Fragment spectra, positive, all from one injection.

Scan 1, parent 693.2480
321.1560 / 100
349.1514 / 47
478.1946 / 45
167.0818 / 36 = C8H11N2O2+
139.0867 / 35
227.1030 / 28 = C10H15N2O4+
595.2735 / 26 = C26H39N6O10+ loss of H3PO4
165.0662 / 26 = C8H9N2O2+
344.1821 / 21 = C15H26N3O6+
210.1243 / 13 = C10H16N3O2+
224.1035 / 12 = C10H14N3O3+
199.1084 / 11 = C9H15N2O3+
450.2000 / 11
326.1699 / 8
350.2055 / 8
577.2619 / 8
296.1239 / 6 = C13H18N3O5+
229.1193 / 6
Interpretation: Tentative composition C26H42N6O14P+. Retention 1.7 min.
Ranked candidates for C26H41N6O14P [M+H]+: 0.13 CC(NC(=O)C1CCC(=O)N1)C(=O)NC(COP(=O)(O)O)C(=O)N1CCCC1C(=O)NC(CCC(=O)O)C(=O)NC(C(=O)O)C(C)C (in silico) | 0.87 none of these

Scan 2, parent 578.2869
229.1550 / 100 = C11H21N2O3+
120.0479 / 41 = C4H10NOS+
376.1905 / 38 = C16H30N3O5S+
350.1386 / 27 = C13H24N3O6S+
312.1917 / 18 = C15H26N3O4+
332.1276 / 17 = C13H22N3O5S+
185.0923 / 15 = C8H13N2O3+
358.1797 / 13 = C16H28N3O4S+
268.1299 / 12 = C12H18N3O4+
514.2885 / 10 = C23H40N5O8+ loss of CH4OS
181.0972 / 10 = C9H13N2O2+
267.1342 / 9 = C13H19N2O4+
155.0817 / 9 = C7H11N2O2+
148.0427 / 8 = C5H10NO2S+
245.0960 / 8
578.2868 / 8 = C24H44N5O9S+ (precursor)
288.1011 / 6 = C11H18N3O4S+
130.0865 / 6 = C6H12NO2+
Interpretation: Ion C24H44N5O9S+, likely [M+H]+ of C24H43N5O9S; structure open. Retention 1.7 min.

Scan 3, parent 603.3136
244.1295 / 100 = C10H18N3O4+
147.0765 / 33 = C5H11N2O3+
603.3145 / 26 = C29H43N6O8+ (precursor)
136.0758 / 19 = C8H10NO+
169.1337 / 18 = C9H17N2O+
197.1287 / 18 = C10H17N2O2+
407.1931 / 10 = C19H27N4O6+
227.1031 / 8 = C10H15N2O4+
130.0501 / 7 = C5H8NO3+
233.1287 / 7 = C13H17N2O2+
261.1234 / 5 = C14H17N2O3+
360.1923 / 4 = C19H26N3O4+
116.0707 / 4
86.0966 / 4
504.2441 / 3
98.0602 / 2
Interpretation: Likely CC(C)C(N)C(=O)N1CCCC1C(=O)NC(Cc1ccc(O)cc1)C(=O)N1CCCC1C(=O)NC(CCC(N)=O)C(=O)O or a close isomer (C29H42N6O8, [M+H]+). Class: Polypeptides. Retention 1.7 min.
Ranked candidates for C29H42N6O8 [M+H]+: 0.78 CC(C)C(N)C(=O)N1CCCC1C(=O)NC(Cc1ccc(O)cc1)C(=O)N1CCCC1C(=O)NC(CCC(N)=O)C(=O)O | 0.22 none of these

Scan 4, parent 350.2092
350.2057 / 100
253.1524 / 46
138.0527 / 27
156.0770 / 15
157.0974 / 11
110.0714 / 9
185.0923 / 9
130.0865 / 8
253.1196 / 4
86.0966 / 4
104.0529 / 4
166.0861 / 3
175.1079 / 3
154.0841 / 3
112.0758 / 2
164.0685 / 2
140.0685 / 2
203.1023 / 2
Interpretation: By mass alone: 157.0974 C7H13N2O2+, 156.0770 C6H10N3O2+, 130.0865 C6H12NO2+, 112.0758 C6H10NO+, 110.0714 C5H8N3+, 86.0966 C5H12N+. Retention 1.7 min.

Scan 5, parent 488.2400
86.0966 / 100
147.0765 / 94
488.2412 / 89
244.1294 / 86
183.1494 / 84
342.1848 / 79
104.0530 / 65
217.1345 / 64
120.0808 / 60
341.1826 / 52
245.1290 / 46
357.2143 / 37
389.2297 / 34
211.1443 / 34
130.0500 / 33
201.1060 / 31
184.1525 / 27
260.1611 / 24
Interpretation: By mass alone: 147.0765 C5H11N2O3+, 130.0500 C5H8NO3+, 120.0808 C8H10N+, 86.0966 C5H12N+. Retention 1.7 min.

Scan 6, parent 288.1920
86.0966 / 100 = C5H12N+
175.1080 / 16 = C7H15N2O3+
171.1130 / 15 = C8H15N2O2+
129.1023 / 8 = C6H13N2O+
118.0864 / 8 = C5H12NO2+
143.1181 / 5 = C7H15N2O+
288.1920 / 3 = C13H26N3O4+ (precursor)
Interpretation: Tentatively Ile-Gly-Val, CCC(C)C(N)C(=O)NCC(=O)NC(C(=O)O)C(C)C or a related isomer (C13H25N3O4, [M+H]+). Retention 1.8 min.
Ranked candidates for C13H25N3O4 [M+H]+: 0.57 Ile-Gly-Val, CCC(C)C(N)C(=O)NCC(=O)NC(C(=O)O)C(C)C | 0.06 Leu-Gly-Val, CC(C)CC(N)C(=O)NCC(=O)NC(C(=O)O)C(C)C | 0.37 none of these

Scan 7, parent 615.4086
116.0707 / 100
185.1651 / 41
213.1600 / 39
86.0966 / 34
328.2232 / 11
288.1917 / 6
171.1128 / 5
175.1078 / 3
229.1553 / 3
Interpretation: By mass alone: 116.0707 C5H10NO2+, 86.0966 C5H12N+. Retention 1.8 min.

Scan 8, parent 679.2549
679.2537 / 100 = C27H40N6NaO13+ (precursor)
453.1964 / 21
324.1527 / 20
550.2115 / 19 = C22H33N5NaO10+
354.1266 / 8
351.2079 / 5
86.0968 / 5 = C5H12N+
412.2392 / 4 = C15H34N5O8+
129.1018 / 4 = C6H13N2O+
146.8960 / 4
225.8663 / 4
223.1408 / 4 = C7H19N4O4+
136.0748 / 4 = C6H8N4+•
Interpretation: Ion C27H40N6NaO13+, likely [M+Na]+ of C27H40N6O13; structure open. This scan alone may not settle the call. Retention 1.8 min.

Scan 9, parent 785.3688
569.2939 / 100
227.1030 / 50 = C10H15N2O4+
324.1557 / 49 = C15H22N3O5+
195.1130 / 23 = C10H15N2O2+
199.1078 / 21 = C9H15N2O3+
409.2446 / 19
552.2669 / 17
102.0550 / 15 = C4H8NO2+
126.0551 / 15 = C6H8NO2+
437.2395 / 14
133.0610 / 13 = C4H9N2O3+
340.1867 / 13 = C16H26N3O5+
296.1237 / 12 = C13H18N3O5+
98.0602 / 11 = C5H8NO+
296.1604 / 11 = C14H22N3O4+
86.0967 / 10 = C5H12N+
653.3157 / 10 = C29H45N6O11+
522.2219 / 8
Interpretation: Ion C33H53N8O14+, likely [M+H]+ of C33H52N8O14; structure open. Retention 1.8 min.

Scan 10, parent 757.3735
157.0975 / 100 = C7H13N2O2+
185.0922 / 44 = C8H13N2O3+
227.1029 / 44 = C10H15N2O4+
757.3738 / 37 = C32H53N8O13+ (precursor)
524.2719 / 28
411.1877 / 25
199.1078 / 23 = C9H15N2O3+
324.1562 / 15
282.1446 / 15 = C13H20N3O4+
195.1132 / 12 = C10H15N2O2+
264.1345 / 12 = C13H18N3O3+
86.0967 / 10 = C5H12N+
496.2778 / 9 = C23H38N5O7+
340.1864 / 9 = C16H26N3O5+
638.3143 / 9 = C28H44N7O10+
573.2889 / 9
670.3420 / 7 = C29H48N7O11+ loss of C3H5NO2
217.0825 / 6 = C8H13N2O5+
Interpretation: Ion C32H53N8O13+, likely [M+H]+ of C32H52N8O13; structure open. Retention 1.8 min.

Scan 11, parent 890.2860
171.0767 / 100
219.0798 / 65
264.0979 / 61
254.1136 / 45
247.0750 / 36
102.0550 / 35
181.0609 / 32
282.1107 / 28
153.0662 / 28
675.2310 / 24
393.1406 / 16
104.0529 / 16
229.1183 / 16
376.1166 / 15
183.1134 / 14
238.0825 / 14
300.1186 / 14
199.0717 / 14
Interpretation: By mass alone: 171.0767 C7H11N2O3+, 153.0662 C7H9N2O2+, 102.0550 C4H8NO2+. Retention 1.9 min.

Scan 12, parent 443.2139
86.0966 / 100 = C5H12N+
203.1393 / 20 = C9H19N2O3+
84.0446 / 11 = C4H6NO+
241.0822 / 7 = C10H13N2O5+
354.1665 / 7 = C16H24N3O6+ loss of C3H7NO2
195.0766 / 5 = C9H11N2O3+
326.1715 / 4 = C15H24N3O5+
213.0871 / 4
167.0817 / 2
Interpretation: Tentative composition C19H31N4O8+. Retention 1.9 min.

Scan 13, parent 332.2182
86.0966 / 100 = C5H12N+
187.1443 / 53 = C9H19N2O2+
219.1343 / 53 = C9H19N2O4+
215.1395 / 47 = C10H19N2O3+
142.1228 / 30 = C8H16NO+
173.1288 / 11 = C8H17N2O2+
118.0864 / 10 = C5H12NO2+
201.1235 / 8 = C9H17N2O3+
152.1072 / 6 = C9H14NO+
314.2074 / 5 = C15H28N3O4+ loss of H2O
197.1287 / 5 = C10H17N2O2+
169.1337 / 4
183.1130 / 3
229.1186 / 3
125.1075 / 3
332.2184 / 2 = C15H30N3O5+ (precursor)
155.1182 / 2
Interpretation: Tentatively Ile-Thr-Val, CCC(C)C(N)C(=O)NC(C(=O)NC(C(=O)O)C(C)C)C(C)O or a related isomer (C15H29N3O5, [M+H]+). Retention 1.9 min.
Ranked candidates for C15H29N3O5 [M+H]+: 0.41 Ile-Thr-Val, CCC(C)C(N)C(=O)NC(C(=O)NC(C(=O)O)C(C)C)C(C)O | 0.07 Leu-Thr-Val, CC(C)CC(N)C(=O)NC(C(=O)NC(C(=O)O)C(C)C)C(C)O | 0.52 none of these

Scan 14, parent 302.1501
302.1499 / 100 = C16H20N3O3+ (precursor)
86.0966 / 61 = C5H12N+
188.0708 / 43 = C11H10NO2+
205.0974 / 37 = C11H13N2O2+ loss of C5H7NO
157.1338 / 32
185.1287 / 24
189.1237 / 13
118.0863 / 10 = C5H12NO2+
130.0653 / 9 = C9H8N+
143.1181 / 7 = C7H15N2O+
125.0712 / 6 = C6H9N2O+
159.0926 / 4 = C10H11N2+
146.0601 / 4 = C9H8NO+
84.0809 / 3 = C5H10N+
171.1137 / 3 = C8H15N2O2+
129.1022 / 3 = C6H13N2O+
203.1384 / 3
256.1449 / 2
Interpretation: Tentatively prolyltryptophan, O=C(O)C(Cc1c[nH]c2ccccc12)NC(=O)C1CCCN1 or a related isomer (C16H19N3O3, [M+H]+). Retention 1.9 min.
Ranked candidates for C16H19N3O3 [M+H]+: 0.68 prolyltryptophan, O=C(O)C(Cc1c[nH]c2ccccc12)NC(=O)C1CCCN1 | 0.32 none of these

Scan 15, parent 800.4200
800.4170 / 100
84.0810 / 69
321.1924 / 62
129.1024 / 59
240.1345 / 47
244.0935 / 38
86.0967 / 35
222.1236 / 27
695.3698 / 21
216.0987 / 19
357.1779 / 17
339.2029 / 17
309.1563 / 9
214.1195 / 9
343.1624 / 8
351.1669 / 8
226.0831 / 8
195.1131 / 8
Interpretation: By mass alone: 129.1024 C6H13N2O+, 86.0967 C5H12N+, 84.0810 C5H10N+. Retention 1.9 min.

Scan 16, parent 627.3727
217.1185 / 100 = C9H17N2O4+
411.2606 / 68
627.3723 / 62 = C29H51N6O9+ (precursor)
183.1494 / 61 = C10H19N2O+
197.1286 / 53 = C10H17N2O2+
211.1443 / 47 = C11H19N2O2+
312.1917 / 46 = C15H26N3O4+
86.0966 / 43 = C5H12N+
169.1337 / 43 = C9H17N2O+
318.1660 / 34 = C13H24N3O6+
294.1812 / 32 = C15H24N3O3+
292.2020 / 24 = C16H26N3O2+
393.2506 / 22 = C20H33N4O4+
199.1078 / 19 = C9H15N2O3+
215.1394 / 17 = C10H19N2O3+
171.1128 / 14 = C8H15N2O2+
310.2122 / 13 = C16H28N3O3+
383.2657 / 13
Interpretation: Tentatively CCC(C)C(NC(=O)C1CCCN1C(=O)C(N)C(C)C)C(=O)NC(C(=O)N1CCCC1C(=O)NC(C(=O)O)C(C)O)C(C)O or a related isomer (C29H50N6O9, [M+H]+). Retention 1.9 min.
Ranked candidates for C29H50N6O9 [M+H]+: 0.26 CCC(C)C(NC(=O)C1CCCN1C(=O)C(N)C(C)C)C(=O)NC(C(=O)N1CCCC1C(=O)NC(C(=O)O)C(C)O)C(C)O | 0.06 CC(C)CC(NC(=O)C1CCCN1C(=O)C(N)C(C)C)C(=O)NC(C(=O)N1CCCC1C(=O)NC(C(=O)O)C(C)O)C(C)O (in silico) | 0.68 none of these

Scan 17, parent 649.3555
649.3542 / 100 = C29H50N6NaO9+ (precursor)
543.3298 / 12
587.3546 / 11 = C28H48N6NaO6+ loss of CH2O3
548.3074 / 9
504.2809 / 9
304.1993 / 4
314.1706 / 4 = C14H24N3O5+
605.3308 / 3
451.2530 / 3
86.0967 / 3 = C5H12N+
631.3419 / 3 = C29H48N6NaO8+ loss of H2O
361.2239 / 2 = C19H29N4O3+
217.1190 / 2
129.1019 / 2 = C6H13N2O+
350.2052 / 2
535.1306 / 2
178.8475 / 2
110.0719 / 2 = C5H8N3+
Interpretation: Tentatively CCC(C)C(NC(=O)C1CCCN1C(=O)C(N)C(C)C)C(=O)NC(C(=O)N1CCCC1C(=O)NC(C(=O)O)C(C)O)C(C)O or a related isomer (C29H50N6O9, [M+Na]+). Class: Polypeptides. Retention 1.9 min.
Ranked candidates for C29H50N6O9 [M+Na]+: 0.18 CCC(C)C(NC(=O)C1CCCN1C(=O)C(N)C(C)C)C(=O)NC(C(=O)N1CCCC1C(=O)NC(C(=O)O)C(C)O)C(C)O | 0.82 none of these

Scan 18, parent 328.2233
229.1550 / 100 = C11H21N2O3+ loss of C5H9NO
118.0863 / 20 = C5H12NO2+
183.1130 / 16 = C9H15N2O2+
328.2232 / 15 = C16H30N3O4+ (precursor)
169.1337 / 14 = C9H17N2O+
197.1286 / 13 = C10H17N2O2+
116.0707 / 8 = C5H10NO2+
86.0966 / 6 = C5H12N+
215.1395 / 5 = C10H19N2O3+
185.1650 / 5 = C10H21N2O+
183.1488 / 3
84.0445 / 3
Interpretation: Tentatively Ile-Pro-Val, CCC(C)C(N)C(=O)N1CCCC1C(=O)NC(C(=O)O)C(C)C or a related isomer (C16H29N3O4, [M+H]+). Retention 1.9 min.
Ranked candidates for C16H29N3O4 [M+H]+: 0.29 CCC(C)C(NC(=O)C1CCCN1C(=O)C(N)C(C)C)C(=O)O | 0.26 Diprotin B, CC(C)CC(NC(=O)C1CCCN1C(=O)C(N)C(C)C)C(=O)O | 0.05 Ile-Pro-Val, CCC(C)C(N)C(=O)N1CCCC1C(=O)NC(C(=O)O)C(C)C | 0.40 none of these

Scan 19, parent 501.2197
102.0551 / 100 = C4H8NO2+
84.0446 / 88 = C4H6NO+
197.1287 / 85 = C10H17N2O2+
259.0927 / 72 = C10H15N2O6+
148.0606 / 61 = C5H10NO4+
241.0822 / 51 = C10H13N2O5+
130.0500 / 43 = C5H8NO3+
225.1238 / 38 = C11H17N2O3+
86.0967 / 34 = C5H12N+
354.1667 / 13 = C16H24N3O6+
277.1031 / 9 = C10H17N2O7+
129.0661 / 8 = C5H9N2O2+
213.0873 / 7 = C9H13N2O4+
326.1712 / 7 = C15H24N3O5+
195.0767 / 7 = C9H11N2O3+
141.0661 / 6 = C6H9N2O2+
223.0711 / 2
Interpretation: Ion C21H33N4O10+, likely [M+H]+ of C21H32N4O10; structure open. Retention 1.9 min.
Ranked candidates for C21H32N4O10 [M+H]+: 0.13 CC(C)CC(NC(=O)C1CCC(=O)N1)C(=O)NC(CCC(=O)O)C(=O)NC(CCC(=O)O)C(=O)O (in silico) | 0.05 CCC(C)C(NC(=O)C1CCC(=O)N1)C(=O)NC(CCC(=O)O)C(=O)NC(CCC(=O)O)C(=O)O (in silico) | 0.82 none of these

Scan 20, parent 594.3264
155.0817 / 100 = C7H11N2O2+
337.2238 / 85
183.1495 / 84 = C10H19N2O+
594.3256 / 57 = C27H44N7O8+ (precursor)
230.1140 / 52 = C9H16N3O4+
365.2188 / 50
252.1343 / 31 = C12H18N3O3+
240.1706 / 18 = C12H22N3O2+
127.0865 / 14 = C6H11N2O+
213.0868 / 8 = C9H13N2O4+
86.0964 / 8 = C5H12N+
577.2978 / 7 = C27H41N6O8+ loss of NH3
434.2770 / 5
211.1439 / 4 = C11H19N2O2+
110.0714 / 4 = C5H8N3+
133.0608 / 4 = C4H9N2O3+
350.2067 / 4
350.1680 / 2
Interpretation: Tentatively CCC(C)C(NC(=O)C1CCCN1C(=O)CNC(=O)C1CCCN1)C(=O)N1CCCC1C(=O)NC(CC(N)=O)C(=O)O or a related isomer (C27H43N7O8, [M+H]+). Retention 1.9 min.
Ranked candidates for C27H43N7O8 [M+H]+: 0.70 CCC(C)C(NC(=O)C1CCCN1C(=O)CNC(=O)C1CCCN1)C(=O)N1CCCC1C(=O)NC(CC(N)=O)C(=O)O | 0.04 CC(C)CC(NC(=O)C1CCCN1C(=O)CNC(=O)C1CCCN1)C(=O)N1CCCC1C(=O)NC(CC(N)=O)C(=O)O (in silico) | 0.26 none of these

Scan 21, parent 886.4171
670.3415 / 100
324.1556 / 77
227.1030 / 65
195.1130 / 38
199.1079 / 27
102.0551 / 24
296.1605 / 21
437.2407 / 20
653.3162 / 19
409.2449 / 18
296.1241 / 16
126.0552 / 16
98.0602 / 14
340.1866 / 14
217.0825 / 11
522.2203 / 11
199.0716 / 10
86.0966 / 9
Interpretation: By mass alone: 126.0552 C6H8NO2+, 102.0551 C4H8NO2+, 98.0602 C5H8NO+, 86.0966 C5H12N+. Retention 1.9 min.

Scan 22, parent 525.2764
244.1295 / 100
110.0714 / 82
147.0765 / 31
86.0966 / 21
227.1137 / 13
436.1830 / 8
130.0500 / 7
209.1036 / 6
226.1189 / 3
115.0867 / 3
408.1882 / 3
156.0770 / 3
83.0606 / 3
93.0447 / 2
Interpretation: By mass alone: 147.0765 C5H11N2O3+, 130.0500 C5H8NO3+, 110.0714 C5H8N3+, 86.0966 C5H12N+. Ranked ion formulas (unconfirmed): C21H41N4O11+ (96% of fragment height). Retention 2.0 min.

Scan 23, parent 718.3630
181.0974 / 100 = C9H13N2O2+
530.2828 / 57
199.1080 / 51 = C9H15N2O3+
86.0966 / 39 = C5H12N+
171.1131 / 33 = C8H15N2O2+
482.2616 / 29
294.1813 / 29 = C15H24N3O3+
201.0872 / 20 = C8H13N2O4+
369.1776 / 20 = C16H25N4O6+
243.1341 / 17 = C11H19N2O4+
215.1395 / 17 = C10H19N2O3+
441.2344 / 17
187.1443 / 14 = C9H19N2O2+
464.2512 / 12
312.1918 / 10 = C15H26N3O4+
116.0707 / 9 = C5H10NO2+
500.2733 / 8
332.1822 / 8
Interpretation: Ion C30H52N7O13+, likely [M+H]+ of C30H51N7O13; structure open. Retention 2.0 min.

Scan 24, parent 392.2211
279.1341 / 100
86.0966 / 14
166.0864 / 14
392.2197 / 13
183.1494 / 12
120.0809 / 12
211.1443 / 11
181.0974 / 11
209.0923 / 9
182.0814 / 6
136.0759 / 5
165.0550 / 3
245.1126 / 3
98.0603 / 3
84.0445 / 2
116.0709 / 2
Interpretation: By mass alone: 136.0759 C8H10NO+, 120.0809 C8H10N+, 86.0966 C5H12N+. Retention 2.0 min.

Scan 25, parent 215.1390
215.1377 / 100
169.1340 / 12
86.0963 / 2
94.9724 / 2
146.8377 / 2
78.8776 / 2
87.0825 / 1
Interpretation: Mass differences fit CH2O2 to 169.1340, C5H7NO3 to 86.0963. Ranked ion formulas (unconfirmed): C10H19N2O3+ (49% of fragment height). The first would be C10H18N2O3 as [M+H]+. If C10H19N2O3+: peaks explained: 169.1340 C9H17N2O+, 86.0963 C5H12N+. Retention 2.0 min.

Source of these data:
Organisms in the study include: Pseudomonas, Bacillus
Instrument: Q Exactive
Preparation in this study: Agar sections from petri dish cultures on LB; UHPLC C18 Kinetex column, water/acetonitrile with 0.1% formic acid gradient; Q Exactive positive mode data-dependent MS/MS.
Medium: LB agar
Genotype: wild type
Time: 24 h
Project: Pseud Bac timecourse 2
